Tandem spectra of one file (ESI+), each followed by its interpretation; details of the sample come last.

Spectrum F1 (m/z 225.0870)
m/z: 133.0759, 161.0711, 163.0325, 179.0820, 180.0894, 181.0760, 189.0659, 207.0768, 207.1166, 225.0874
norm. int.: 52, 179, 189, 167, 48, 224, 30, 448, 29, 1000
By mass alone: 133.0759 C8H9N2+. No confident formula. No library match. RT = 179 s

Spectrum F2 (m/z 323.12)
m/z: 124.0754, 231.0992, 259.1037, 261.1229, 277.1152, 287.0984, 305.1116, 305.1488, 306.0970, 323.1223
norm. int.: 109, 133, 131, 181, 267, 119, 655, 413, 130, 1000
No confident formula. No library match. RT = 172 s

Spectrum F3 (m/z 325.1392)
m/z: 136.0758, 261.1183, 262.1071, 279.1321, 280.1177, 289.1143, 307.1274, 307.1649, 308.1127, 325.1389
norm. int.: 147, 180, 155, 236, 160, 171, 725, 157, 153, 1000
By mass alone: 136.0758 C8H10NO+. No confident formula. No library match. RT = 177 s

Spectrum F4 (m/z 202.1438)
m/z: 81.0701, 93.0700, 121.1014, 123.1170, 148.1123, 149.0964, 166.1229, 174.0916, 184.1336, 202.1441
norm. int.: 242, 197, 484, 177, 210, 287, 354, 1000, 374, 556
By mass alone: 123.1170 C9H15+, 81.0701 C6H9+. No confident formula. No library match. RT = 188 s

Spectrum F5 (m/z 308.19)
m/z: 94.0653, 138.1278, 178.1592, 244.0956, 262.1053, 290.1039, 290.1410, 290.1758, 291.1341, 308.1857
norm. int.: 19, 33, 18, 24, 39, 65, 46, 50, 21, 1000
Likely calcium adduct ion: CaC16H30NO2+. Estimated probability 0.52. RT = 187 s

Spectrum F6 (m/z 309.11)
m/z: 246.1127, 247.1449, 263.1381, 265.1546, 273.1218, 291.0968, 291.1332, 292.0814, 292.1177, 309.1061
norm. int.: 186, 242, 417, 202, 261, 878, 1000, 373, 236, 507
No confident formula. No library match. RT = 180 s

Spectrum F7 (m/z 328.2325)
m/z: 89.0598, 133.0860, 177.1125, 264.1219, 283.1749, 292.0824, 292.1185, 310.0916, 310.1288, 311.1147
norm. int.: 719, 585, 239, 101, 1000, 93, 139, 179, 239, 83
By mass alone: 89.0598 C4H9O2+. No confident formula. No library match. RT = 173 s

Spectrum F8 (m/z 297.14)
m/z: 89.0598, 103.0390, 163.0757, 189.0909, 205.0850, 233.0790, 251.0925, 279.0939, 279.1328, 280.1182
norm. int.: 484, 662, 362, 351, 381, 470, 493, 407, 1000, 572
By mass alone: 89.0598 C4H9O2+. No confident formula. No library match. RT = 177 s

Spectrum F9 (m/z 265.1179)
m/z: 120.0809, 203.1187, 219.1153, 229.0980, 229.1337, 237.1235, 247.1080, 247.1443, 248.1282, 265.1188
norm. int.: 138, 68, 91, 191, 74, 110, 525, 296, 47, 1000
By mass alone: 120.0809 C8H10N+. No confident formula. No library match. RT = 172 s

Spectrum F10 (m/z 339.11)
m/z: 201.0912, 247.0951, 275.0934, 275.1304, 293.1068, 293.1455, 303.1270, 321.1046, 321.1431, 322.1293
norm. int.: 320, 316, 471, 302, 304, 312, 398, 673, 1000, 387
Likely calcium adduct ion: CaC14H20N4O2Na+. Estimated probability 0.54. RT = 191 s

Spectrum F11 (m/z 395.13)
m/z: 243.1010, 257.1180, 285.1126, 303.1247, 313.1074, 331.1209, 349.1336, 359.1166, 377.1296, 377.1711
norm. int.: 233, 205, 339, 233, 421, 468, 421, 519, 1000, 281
No confident formula. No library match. RT = 191 s

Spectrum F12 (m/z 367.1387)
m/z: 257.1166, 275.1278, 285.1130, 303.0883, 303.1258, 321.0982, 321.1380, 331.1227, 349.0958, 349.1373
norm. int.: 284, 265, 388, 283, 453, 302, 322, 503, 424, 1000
No confident formula. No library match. RT = 184 s

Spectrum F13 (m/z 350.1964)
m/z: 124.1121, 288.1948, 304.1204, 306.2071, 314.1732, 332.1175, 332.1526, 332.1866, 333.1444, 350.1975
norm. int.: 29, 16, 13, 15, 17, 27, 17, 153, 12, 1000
By mass alone: 124.1121 C8H14N+. No confident formula. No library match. RT = 180 s

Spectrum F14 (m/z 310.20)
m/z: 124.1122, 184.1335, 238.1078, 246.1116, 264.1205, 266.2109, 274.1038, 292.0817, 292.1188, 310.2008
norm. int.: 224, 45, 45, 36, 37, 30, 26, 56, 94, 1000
By mass alone: 124.1122 C8H14N+. No confident formula. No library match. RT = 172 s

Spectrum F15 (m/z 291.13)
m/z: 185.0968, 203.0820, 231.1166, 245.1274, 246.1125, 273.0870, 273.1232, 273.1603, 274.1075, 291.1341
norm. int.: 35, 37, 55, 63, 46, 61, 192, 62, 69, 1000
No confident formula. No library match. RT = 190 s

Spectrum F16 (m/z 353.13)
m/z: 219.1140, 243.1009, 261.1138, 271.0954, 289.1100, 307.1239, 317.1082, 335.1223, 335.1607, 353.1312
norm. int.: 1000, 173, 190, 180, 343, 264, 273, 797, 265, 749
Likely calcium adduct ion: CaC16H26N2O2Cl+. Estimated probability 0.68. RT = 185 s

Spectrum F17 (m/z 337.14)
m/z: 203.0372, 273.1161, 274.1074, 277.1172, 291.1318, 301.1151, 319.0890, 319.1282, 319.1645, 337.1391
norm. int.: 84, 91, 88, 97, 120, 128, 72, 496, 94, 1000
No confident formula. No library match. RT = 170 s

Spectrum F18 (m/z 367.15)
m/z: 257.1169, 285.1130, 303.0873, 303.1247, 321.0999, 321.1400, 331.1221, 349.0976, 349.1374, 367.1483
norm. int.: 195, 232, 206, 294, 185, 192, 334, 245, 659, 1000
No confident formula. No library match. RT = 185 s

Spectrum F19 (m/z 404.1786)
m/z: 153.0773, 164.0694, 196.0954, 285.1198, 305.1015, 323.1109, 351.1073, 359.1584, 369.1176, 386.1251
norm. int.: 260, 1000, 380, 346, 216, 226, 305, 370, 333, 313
By mass alone: 153.0773 C6H9N4O+. No confident formula. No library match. RT = 183 s

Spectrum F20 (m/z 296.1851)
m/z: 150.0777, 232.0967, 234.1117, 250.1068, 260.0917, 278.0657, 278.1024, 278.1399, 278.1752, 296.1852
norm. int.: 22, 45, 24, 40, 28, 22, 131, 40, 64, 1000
By mass alone: 150.0777 C6H8N5+. No confident formula. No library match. RT = 176 s

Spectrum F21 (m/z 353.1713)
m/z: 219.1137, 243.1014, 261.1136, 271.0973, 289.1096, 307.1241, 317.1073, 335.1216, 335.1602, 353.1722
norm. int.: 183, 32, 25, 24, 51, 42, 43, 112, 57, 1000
No confident formula. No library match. RT = 186 s

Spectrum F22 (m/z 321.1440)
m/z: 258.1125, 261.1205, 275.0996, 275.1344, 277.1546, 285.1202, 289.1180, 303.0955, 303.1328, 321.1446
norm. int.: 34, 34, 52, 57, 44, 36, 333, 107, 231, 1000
No confident formula. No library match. RT = 176 s

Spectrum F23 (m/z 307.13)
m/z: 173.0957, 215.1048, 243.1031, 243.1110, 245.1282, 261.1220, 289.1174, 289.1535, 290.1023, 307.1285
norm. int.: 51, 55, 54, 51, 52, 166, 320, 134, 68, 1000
No confident formula. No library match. RT = 178 s

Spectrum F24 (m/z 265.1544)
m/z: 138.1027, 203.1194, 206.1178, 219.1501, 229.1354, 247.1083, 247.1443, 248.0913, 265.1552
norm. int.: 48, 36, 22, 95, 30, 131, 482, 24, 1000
No confident formula. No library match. RT = 181 s

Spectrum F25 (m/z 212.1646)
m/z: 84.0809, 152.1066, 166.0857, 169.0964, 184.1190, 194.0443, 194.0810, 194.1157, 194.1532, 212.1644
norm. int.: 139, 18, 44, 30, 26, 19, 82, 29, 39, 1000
By mass alone: 84.0809 C5H10N+. No confident formula. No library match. RT = 172 s

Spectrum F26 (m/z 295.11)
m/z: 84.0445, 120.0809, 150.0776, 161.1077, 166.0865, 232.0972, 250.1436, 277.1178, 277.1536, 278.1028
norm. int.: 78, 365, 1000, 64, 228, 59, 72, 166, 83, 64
By mass alone: 161.1077 C10H13N2+, 150.0776 C6H8N5+, 120.0809 C8H10N+, 84.0445 C4H6NO+. No confident formula. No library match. RT = 181 s

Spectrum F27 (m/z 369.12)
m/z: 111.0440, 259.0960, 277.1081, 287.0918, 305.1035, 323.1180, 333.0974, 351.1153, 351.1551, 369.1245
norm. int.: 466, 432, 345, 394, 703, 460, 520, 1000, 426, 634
By mass alone: 111.0440 C6H7O2+. No confident formula. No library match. RT = 170 s

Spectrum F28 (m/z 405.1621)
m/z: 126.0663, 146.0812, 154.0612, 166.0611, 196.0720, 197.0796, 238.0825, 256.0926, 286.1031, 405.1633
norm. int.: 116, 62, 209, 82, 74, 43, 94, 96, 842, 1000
By mass alone: 154.0612 C6H8N3O2+, 146.0812 C6H12NO3+, 126.0663 C5H8N3O+. No confident formula. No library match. RT = 181 s

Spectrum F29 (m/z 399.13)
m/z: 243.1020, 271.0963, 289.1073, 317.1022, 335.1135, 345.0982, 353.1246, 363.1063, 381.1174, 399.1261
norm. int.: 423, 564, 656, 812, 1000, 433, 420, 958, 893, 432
Likely calcium adduct ion: CaC15H28O8Na+. Estimated probability 0.84. RT = 192 s

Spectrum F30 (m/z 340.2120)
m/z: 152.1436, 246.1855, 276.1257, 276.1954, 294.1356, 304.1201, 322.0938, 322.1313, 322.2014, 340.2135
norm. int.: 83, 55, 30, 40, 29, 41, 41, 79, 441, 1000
By mass alone: 152.1436 C10H18N+. No confident formula. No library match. RT = 185 s

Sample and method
Source given for the study: environmental samples
Acquired on: Q Exactive
Study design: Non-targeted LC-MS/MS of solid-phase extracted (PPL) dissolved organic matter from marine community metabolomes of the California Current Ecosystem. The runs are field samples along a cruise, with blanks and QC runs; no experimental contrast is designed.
Sample metadata: method: C18 reverse phase, positive ESI, Q Exactive; extract: PPL solid-phase extraction, methanol elution; material: seawater dissolved organic matter; latitude and longitude as deposited: 34.85 N, 121.47 W
Study: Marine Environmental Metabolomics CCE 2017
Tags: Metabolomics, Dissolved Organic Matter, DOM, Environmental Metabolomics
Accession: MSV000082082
